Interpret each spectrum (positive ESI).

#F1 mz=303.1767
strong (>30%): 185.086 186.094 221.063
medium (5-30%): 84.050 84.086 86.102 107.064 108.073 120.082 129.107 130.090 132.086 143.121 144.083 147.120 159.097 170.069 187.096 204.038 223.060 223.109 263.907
No annotation. RT 107 s.

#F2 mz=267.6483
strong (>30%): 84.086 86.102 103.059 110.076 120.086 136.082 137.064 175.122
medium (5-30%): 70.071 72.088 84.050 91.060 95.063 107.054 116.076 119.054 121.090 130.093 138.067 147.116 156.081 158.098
No confident match or formula. RT 163 s.

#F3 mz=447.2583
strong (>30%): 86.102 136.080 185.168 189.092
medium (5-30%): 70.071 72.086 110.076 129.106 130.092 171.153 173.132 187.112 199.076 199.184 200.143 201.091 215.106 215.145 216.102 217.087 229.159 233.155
Not annotated. RT 181 s.

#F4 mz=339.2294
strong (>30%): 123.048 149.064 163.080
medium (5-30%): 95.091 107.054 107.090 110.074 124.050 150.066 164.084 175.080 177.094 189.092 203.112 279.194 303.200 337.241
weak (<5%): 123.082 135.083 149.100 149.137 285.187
Tentative composition C21H32NaO2+. Another ion of the same compound would help confirm this. Some main peaks are unassigned, so the spectrum may be mixed. RT 321 s.

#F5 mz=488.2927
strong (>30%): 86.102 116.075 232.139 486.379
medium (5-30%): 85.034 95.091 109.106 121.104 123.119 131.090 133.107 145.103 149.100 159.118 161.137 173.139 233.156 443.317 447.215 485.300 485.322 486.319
No confident match or formula. RT 344 s.

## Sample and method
Organism: Mus musculus
MS platform: impact
Sample metadata: health: healthy; latitude and longitude as deposited: 32.84 N, 117.26 W; time: day 64 post-infection; treatment: uninfected control; extract: 50% methanol; material: feces; infection phase: post; method: LC-MS C18 positive ESI, maXis Impact
